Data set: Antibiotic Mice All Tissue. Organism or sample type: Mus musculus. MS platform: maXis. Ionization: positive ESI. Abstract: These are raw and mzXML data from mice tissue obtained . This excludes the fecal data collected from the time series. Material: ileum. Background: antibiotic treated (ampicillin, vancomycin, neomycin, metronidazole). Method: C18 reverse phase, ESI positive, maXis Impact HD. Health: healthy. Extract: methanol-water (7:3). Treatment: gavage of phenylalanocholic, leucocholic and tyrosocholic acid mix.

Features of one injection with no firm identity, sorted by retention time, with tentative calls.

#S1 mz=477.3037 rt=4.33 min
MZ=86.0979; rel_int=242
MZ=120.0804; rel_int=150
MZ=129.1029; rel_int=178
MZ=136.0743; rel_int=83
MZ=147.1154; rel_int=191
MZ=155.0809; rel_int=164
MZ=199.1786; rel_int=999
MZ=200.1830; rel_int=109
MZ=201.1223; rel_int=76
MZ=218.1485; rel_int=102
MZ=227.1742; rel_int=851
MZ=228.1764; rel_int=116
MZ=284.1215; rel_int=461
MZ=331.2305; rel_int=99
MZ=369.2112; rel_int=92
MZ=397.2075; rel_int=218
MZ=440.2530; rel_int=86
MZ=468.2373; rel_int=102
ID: By mass alone: 86.0979 C5H12N+. Commonly read as 86.0979 (leucine or isoleucine immonium), though other structures fit.

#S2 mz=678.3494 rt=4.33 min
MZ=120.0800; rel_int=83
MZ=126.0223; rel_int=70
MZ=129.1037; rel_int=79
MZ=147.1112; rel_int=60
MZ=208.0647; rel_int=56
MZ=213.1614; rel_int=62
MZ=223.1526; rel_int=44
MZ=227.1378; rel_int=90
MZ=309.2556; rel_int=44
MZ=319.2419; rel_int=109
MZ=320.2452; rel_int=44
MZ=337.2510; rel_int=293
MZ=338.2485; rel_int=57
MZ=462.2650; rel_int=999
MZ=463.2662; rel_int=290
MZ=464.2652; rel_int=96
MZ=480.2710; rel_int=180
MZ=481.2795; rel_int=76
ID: Tentatively CC(CCC(=O)NCCS(=O)(=O)O)C1CCC2C3C(O)CC4CC(OC5OC(CO)C(O)C(O)C5O)CCC4(C)C3CC(O)C12C or a related isomer (C32H55NO12S, [M+H]+).
Candidates for C32H55NO12S [M+H]+, with the chance of each: CC(CCC(=O)NCCS(=O)(=O)O)C1CCC2C3C(O)CC4CC(OC5OC(CO)C(O)C(O)C5O)CCC4(C)C3CC(O)C12C, p=0.43 | other, p=0.57
Peak assignments: 120.0800: C8H10N+ | 126.0223: C2H8NO3S+ | 208.0647: C7H14NO4S+ | 213.1614: C16H21+ | 309.2556: C23H33+ | 337.2510: C24H33O+ | 462.2650: C22H40NO9+ | 480.2710: C29H38NO5+

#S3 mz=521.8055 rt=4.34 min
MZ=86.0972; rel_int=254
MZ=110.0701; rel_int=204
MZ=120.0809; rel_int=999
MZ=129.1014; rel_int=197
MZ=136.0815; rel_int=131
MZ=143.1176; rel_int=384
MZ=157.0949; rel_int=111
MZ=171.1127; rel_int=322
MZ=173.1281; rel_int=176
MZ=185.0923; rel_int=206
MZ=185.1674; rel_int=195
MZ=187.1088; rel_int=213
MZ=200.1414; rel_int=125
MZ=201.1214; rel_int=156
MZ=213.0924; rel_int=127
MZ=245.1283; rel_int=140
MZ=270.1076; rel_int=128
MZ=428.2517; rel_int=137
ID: By mass alone: 120.0809 C8H10N+, 86.0972 C5H12N+. Commonly read as 120.0809 (phenylalanine immonium), 86.0972 (leucine or isoleucine immonium), though other structures fit.

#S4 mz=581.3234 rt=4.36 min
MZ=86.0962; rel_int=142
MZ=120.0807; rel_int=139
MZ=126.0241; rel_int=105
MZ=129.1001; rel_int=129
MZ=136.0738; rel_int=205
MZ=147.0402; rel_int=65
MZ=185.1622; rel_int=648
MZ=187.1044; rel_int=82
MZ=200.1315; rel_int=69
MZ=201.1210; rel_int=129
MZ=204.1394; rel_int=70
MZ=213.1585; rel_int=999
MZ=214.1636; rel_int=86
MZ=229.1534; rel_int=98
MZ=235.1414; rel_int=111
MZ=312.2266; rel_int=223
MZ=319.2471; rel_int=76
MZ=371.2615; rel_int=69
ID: By mass alone: 120.0807 C8H10N+, 86.0962 C5H12N+.

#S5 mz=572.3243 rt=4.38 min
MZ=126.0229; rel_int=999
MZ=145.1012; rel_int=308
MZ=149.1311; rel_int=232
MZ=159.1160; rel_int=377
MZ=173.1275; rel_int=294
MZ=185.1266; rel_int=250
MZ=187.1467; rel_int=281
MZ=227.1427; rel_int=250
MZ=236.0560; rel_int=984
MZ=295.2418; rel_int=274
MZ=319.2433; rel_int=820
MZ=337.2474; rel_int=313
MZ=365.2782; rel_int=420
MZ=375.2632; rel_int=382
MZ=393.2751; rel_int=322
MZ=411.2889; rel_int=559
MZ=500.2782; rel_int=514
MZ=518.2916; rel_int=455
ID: Ion formula probably C29H50NO8S+.
Peak assignments: 126.0229: C2H8NO3S+ | 145.1012: C11H13+ | 149.1311: C11H17+ | 159.1160: C12H15+ | 187.1467: C14H19+ | 227.1427: C16H19O+ | 319.2433: C21H35S+ | 375.2632: C27H35O+ | 393.2751: C27H37O2+ | 518.2916: C29H44NO5S+ (loss of 3 H2O)

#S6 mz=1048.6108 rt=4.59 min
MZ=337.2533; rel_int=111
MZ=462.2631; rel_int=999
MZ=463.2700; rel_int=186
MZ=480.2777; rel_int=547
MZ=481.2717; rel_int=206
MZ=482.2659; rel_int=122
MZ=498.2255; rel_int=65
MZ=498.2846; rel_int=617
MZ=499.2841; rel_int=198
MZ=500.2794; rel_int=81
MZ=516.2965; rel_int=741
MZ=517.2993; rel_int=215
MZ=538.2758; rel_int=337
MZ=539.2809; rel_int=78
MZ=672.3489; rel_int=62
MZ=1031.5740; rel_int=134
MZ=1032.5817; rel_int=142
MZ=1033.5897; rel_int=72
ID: [2M+NH4]+ of C26H45NO7S; probably Taurocholic acid, CC(CCC(=O)NCCS(=O)(=O)O)C1CCC2C3C(O)CC4CC(O)CCC4(C)C3CC(O)C12C or a near isomer. Class: Steroids and steroid derivatives. This ion alone may not settle the call.
Peak assignments: 1032.5817: C51H90N3O14S2+ (loss of CH4)

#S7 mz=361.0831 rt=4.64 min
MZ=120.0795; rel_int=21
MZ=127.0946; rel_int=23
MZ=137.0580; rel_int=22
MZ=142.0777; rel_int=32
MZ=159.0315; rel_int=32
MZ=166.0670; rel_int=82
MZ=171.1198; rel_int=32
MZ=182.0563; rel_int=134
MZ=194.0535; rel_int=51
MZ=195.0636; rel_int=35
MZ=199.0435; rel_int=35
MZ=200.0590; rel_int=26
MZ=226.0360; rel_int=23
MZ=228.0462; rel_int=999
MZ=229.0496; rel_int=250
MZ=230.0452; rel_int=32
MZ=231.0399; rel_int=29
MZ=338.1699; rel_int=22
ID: C17H17N2O5S+; most likely C17H16N2O5S as [M+H]+. No structure assigned.
Peak assignments: 166.0670: C9H12NS+ | 228.0462: C13H10NOS+

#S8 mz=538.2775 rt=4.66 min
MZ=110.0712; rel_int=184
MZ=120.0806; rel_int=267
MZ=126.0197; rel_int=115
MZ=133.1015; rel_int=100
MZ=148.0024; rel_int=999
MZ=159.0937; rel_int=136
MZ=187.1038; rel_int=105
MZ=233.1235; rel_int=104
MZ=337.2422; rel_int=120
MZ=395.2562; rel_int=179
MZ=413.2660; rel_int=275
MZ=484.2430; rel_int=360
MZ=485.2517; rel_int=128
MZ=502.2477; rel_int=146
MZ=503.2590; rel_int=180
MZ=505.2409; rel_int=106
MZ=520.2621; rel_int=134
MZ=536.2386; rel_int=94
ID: [M+Na]+ of C26H45NO7S; probably Taurocholic acid, CC(CCC(=O)NCCS(=O)(=O)O)C1CCC2C3C(O)CC4CC(O)CCC4(C)C3CC(O)C12C or a near isomer. Class: Steroids and steroid derivatives.
Candidates for C26H45NO7S [M+Na]+, with the chance of each: taurohyocholic acid, CC(CCC(=O)NCCS(=O)(=O)O)C1CCC2C3C(O)C(O)C4CC(O)CCC4(C)C3CCC12C, p=0.10 | Taurocholic acid, CC(CCC(=O)NCCS(=O)(=O)O)C1CCC2C3C(O)CC4CC(O)CCC4(C)C3CC(O)C12C, p=0.05 | CC(CCC(=O)NCCS(=O)(=O)O)C1CCC2C3(O)CCC4CC(O)CCC4(C)C3CC(O)C12C, p=0.04 | CC(CCC(=O)NCCS(=O)(=O)O)C1CCC2C3CC(O)C4CC(O)CCC4(C)C3CC(O)C12C, p=0.03 | other, p=0.78
Peak assignments: 120.0806: C8H10N+ | 126.0197: C5H4NO3+ | 133.1015: C10H13+

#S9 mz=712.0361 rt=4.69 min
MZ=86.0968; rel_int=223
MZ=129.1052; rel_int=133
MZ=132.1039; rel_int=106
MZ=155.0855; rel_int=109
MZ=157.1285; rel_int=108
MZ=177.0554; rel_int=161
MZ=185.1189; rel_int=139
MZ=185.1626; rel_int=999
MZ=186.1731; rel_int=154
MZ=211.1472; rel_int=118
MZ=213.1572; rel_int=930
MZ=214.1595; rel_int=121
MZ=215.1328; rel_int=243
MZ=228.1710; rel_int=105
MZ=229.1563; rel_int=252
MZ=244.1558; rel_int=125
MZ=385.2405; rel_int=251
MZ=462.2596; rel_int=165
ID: By mass alone: 155.0855 C12H11+, 86.0968 C5H12N+. Commonly read as 86.0968 (leucine or isoleucine immonium), though other structures fit.

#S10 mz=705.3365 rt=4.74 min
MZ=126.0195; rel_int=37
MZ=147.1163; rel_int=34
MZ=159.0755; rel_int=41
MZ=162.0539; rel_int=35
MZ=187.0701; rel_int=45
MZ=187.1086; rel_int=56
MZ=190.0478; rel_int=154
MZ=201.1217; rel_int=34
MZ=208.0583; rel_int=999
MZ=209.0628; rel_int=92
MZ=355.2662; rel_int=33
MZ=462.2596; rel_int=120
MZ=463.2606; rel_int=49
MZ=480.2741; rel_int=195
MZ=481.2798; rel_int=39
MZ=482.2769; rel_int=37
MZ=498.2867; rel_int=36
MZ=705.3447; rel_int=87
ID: Tentative formulas, best first: C36H53N2O10S+ (100% of fragment height).

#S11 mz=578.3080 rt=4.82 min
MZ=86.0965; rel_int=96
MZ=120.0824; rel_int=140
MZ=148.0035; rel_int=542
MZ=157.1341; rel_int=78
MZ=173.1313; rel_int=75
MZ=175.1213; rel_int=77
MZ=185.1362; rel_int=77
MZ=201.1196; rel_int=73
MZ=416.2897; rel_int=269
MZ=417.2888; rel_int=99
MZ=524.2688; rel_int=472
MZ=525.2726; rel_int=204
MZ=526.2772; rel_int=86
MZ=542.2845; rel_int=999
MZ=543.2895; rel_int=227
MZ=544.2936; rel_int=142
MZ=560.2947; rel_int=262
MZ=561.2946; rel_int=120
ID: Ion formula probably C29H49NNaO7S+. Class: Steroids and steroid derivatives.
Peak assignments: 86.0965: C5H12N+ | 120.0824: C5H14NS+ | 185.1362: C11H21S+ | 560.2947: C29H47NNaO6S+ (loss of H2O)

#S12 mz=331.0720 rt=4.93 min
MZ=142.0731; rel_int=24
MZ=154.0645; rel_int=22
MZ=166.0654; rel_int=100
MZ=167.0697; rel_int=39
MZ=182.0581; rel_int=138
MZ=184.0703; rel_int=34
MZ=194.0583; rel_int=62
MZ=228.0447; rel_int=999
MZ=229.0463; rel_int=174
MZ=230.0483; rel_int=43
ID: Ion formula probably C16H15N2O4S+.
Peak assignments: 166.0654: C12H8N+ | 182.0581: C12H8NO+ | 194.0583: C13H8NO+

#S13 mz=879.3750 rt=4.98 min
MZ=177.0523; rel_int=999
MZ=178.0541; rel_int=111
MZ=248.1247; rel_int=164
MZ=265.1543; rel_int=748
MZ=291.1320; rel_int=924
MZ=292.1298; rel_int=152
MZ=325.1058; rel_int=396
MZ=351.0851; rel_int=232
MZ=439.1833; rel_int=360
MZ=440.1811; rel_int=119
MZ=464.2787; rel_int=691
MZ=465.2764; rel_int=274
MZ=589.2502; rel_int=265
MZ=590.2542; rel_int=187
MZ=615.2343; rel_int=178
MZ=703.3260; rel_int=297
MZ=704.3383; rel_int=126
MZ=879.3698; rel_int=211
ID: C48H55N4O12+; most likely C48H54N4O12 as [M+H]+. No structure assigned.
Candidates for C48H54N4O12 [M+H]+, with the chance of each: COc1cc(C=CC(=O)NCCCCNC(=O)C=Cc2cc(OC)c3c(c2)C(C(=O)NCCCCNC(=O)C=Cc2ccc(O)c(OC)c2)C(c2ccc(O)c(OC)c2)O3)ccc1O (in silico), p=0.12 | other, p=0.88
Peak assignments: 248.1247: C9H18N3O5+ | 265.1543: C14H21N2O3+ | 879.3698: C48H55N4O12+ precursor

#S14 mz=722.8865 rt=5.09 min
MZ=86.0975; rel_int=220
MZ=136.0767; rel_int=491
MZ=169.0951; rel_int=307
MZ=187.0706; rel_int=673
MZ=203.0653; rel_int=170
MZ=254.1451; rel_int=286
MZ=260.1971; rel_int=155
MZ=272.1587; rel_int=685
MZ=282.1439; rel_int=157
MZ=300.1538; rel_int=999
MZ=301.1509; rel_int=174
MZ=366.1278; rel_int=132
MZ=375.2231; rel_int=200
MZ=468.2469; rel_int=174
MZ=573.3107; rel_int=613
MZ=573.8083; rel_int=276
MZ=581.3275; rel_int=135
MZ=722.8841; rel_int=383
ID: By mass alone: 86.0975 C5H12N+. Commonly read as 86.0975 (leucine or isoleucine immonium), though other structures fit.

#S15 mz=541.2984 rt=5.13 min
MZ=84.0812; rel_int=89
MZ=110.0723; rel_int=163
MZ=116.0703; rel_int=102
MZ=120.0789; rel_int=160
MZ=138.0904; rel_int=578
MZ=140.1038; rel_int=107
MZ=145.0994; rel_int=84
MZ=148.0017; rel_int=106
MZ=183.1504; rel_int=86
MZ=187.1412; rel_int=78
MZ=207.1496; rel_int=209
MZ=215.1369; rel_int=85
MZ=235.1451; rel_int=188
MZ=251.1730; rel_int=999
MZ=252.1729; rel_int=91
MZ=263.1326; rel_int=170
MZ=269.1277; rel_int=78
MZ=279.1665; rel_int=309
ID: By mass alone: 116.0703 C5H10NO2+, 84.0812 C5H10N+.

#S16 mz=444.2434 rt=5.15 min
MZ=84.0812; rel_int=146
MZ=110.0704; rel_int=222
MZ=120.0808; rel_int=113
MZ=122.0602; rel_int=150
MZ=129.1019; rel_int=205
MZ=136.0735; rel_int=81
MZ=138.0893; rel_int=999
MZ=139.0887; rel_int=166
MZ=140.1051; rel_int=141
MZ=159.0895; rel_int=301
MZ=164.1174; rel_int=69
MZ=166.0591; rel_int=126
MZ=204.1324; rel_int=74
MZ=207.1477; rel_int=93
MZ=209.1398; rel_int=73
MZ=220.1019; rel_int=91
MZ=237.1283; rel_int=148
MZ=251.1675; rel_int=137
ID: By mass alone: 120.0808 C8H10N+, 84.0812 C5H10N+.

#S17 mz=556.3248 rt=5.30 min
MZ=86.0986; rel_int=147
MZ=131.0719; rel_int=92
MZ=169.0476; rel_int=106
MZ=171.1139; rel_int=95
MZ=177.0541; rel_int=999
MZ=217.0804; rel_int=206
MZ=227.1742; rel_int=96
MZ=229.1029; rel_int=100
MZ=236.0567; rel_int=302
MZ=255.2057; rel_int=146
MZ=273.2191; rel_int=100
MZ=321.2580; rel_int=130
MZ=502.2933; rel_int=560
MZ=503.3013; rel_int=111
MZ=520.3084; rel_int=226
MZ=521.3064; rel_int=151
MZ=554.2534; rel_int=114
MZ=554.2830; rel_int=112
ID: Neutral losses: 2 H2O to 520.3084, 3 H2O to 502.2933.

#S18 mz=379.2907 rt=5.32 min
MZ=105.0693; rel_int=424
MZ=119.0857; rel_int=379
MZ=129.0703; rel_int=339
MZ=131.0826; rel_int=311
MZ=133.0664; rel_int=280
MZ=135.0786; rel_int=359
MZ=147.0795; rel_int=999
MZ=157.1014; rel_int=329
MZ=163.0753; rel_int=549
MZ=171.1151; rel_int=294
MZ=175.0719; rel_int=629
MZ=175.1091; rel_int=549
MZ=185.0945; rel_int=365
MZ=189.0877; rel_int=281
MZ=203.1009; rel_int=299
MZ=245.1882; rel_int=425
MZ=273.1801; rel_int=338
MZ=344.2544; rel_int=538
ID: Neutral losses: H2O + NH3 to 344.2544. By mass alone: 157.1014 C12H13+, 129.0703 C10H9+, 119.0857 C9H11+.

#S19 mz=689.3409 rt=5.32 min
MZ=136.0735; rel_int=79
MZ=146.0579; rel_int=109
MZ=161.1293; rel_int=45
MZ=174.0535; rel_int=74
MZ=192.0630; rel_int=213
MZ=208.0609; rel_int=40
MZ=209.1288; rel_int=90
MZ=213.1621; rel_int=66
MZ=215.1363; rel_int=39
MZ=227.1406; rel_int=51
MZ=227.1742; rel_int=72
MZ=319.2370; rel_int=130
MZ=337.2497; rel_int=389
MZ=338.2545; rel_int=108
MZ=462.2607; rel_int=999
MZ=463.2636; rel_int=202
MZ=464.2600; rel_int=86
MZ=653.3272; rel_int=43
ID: Ion formula probably C36H53N2O9S+.
Candidates for C36H52N2O9S [M+H]+, with the chance of each: CC(CCC(=O)NCCS(=O)(=O)O)C1CCC2C3C(O)CC4CC(OC(=O)CC5C(=O)Nc6ccccc65)CCC4(C)C3CC(O)C12C (in silico), p=0.16 | other, p=0.84
Peak assignments: 146.0579: C9H8NO+ | 161.1293: C7H17N2O2+ | 174.0535: C10H8NO2+ | 209.1288: C11H17N2O2+ | 213.1621: C16H21+ | 227.1742: C12H23N2O2+ | 319.2370: C19H31N2O2+ | 462.2607: C29H36NO4+ | 653.3272: C36H49N2O7S+ (loss of 2 H2O)

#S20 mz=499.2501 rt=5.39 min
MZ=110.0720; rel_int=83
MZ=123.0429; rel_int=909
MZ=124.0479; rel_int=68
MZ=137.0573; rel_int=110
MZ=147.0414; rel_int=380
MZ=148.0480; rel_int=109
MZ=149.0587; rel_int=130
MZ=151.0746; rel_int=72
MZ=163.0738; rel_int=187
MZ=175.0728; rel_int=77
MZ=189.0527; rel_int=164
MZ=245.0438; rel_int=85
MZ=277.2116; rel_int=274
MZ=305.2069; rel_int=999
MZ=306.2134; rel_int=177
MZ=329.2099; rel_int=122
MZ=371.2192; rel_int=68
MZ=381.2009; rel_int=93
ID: C25H39O10+; most likely C25H38O10 as [M+H]+. No structure assigned. Some main peaks are unassigned, so the spectrum may be mixed.

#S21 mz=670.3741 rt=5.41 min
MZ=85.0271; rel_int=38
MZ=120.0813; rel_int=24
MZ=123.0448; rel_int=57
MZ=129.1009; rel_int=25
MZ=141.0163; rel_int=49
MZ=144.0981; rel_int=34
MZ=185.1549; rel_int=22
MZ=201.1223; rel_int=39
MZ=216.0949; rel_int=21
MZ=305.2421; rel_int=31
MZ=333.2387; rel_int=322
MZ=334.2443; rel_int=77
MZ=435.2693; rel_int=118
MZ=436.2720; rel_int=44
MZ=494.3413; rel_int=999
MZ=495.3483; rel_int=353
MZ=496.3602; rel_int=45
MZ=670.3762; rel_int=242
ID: Ion formula probably C34H56NO12+.
Peak assignments: 123.0448: C7H7O2+ | 141.0163: C6H5O4+ | 333.2387: C21H33O3+ | 435.2693: C25H39O6+ | 496.3602: C28H50NO6+ | 670.3762: C34H56NO12+ precursor

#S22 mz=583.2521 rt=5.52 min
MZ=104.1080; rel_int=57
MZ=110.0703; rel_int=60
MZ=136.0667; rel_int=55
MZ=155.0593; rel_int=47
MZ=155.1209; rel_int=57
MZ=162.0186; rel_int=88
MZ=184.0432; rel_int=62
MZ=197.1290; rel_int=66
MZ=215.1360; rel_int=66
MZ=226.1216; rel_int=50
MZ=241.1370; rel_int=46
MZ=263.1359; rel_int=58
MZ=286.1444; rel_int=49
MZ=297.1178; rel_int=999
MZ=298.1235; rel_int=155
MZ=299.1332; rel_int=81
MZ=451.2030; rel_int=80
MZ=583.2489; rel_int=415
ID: Ion formula probably C33H35N4O6+.
Peak assignments: 104.1080: C5H14NO+ | 110.0703: C5H8N3+ | 155.0593: C10H7N2+ | 197.1290: C10H17N2O2+ | 226.1216: C15H16NO+ | 241.1370: C8H21N2O6+ | 286.1444: C17H20NO3+ | 297.1178: C12H17N4O5+ | 299.1332: C12H19N4O5+ | 583.2489: C33H35N4O6+ precursor

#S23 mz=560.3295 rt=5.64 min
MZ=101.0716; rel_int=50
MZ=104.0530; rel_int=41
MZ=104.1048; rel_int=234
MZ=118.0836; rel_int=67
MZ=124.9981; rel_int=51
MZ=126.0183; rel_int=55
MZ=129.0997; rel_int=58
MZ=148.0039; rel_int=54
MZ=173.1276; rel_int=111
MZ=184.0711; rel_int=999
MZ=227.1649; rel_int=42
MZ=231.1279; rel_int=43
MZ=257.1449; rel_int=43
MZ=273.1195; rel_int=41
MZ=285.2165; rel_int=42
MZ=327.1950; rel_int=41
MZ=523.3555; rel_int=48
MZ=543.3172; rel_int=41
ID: Tentatively the lipid LPC 20:4;O (C28H50NO8P, [M+H]+).
Peak assignments: 124.9981: C2H6O4P+ | 126.0183: C5H4NO3+ | 184.0711: C5H15NO4P+ | 227.1649: C13H23O3+

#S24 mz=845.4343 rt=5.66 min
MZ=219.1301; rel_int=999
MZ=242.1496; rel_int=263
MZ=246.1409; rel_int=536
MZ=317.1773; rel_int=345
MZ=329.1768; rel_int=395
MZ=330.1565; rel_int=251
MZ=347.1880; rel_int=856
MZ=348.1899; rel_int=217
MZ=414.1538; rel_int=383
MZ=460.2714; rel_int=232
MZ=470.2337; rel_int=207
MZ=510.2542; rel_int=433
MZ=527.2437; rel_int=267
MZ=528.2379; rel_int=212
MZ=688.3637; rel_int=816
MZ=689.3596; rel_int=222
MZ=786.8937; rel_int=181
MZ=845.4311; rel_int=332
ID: No confident match or formula.

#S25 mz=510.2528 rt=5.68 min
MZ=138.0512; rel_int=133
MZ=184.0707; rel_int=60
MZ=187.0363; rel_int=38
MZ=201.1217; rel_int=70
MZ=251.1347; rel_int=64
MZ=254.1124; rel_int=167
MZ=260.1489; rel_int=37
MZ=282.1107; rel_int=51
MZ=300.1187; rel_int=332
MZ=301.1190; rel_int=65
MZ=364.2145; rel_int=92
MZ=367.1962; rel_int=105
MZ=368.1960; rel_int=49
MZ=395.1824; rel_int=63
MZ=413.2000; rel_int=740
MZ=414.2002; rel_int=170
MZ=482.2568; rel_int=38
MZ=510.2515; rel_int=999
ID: C26H37N3NaO6+; most likely C26H37N3O6 as [M+Na]+. No structure assigned. Class: Carboxylic acids and derivatives. This ion alone may not settle the call.
Peak assignments: 184.0707: C7H10N3O3+ | 251.1347: C11H20N2NaO3+ | 367.1962: C20H28N2NaO3+ | 413.2000: C21H30N2NaO5+ (loss of C5H7NO) | 482.2568: C25H37N3NaO5+ (loss of CO) | 510.2515: C26H37N3NaO6+ precursor
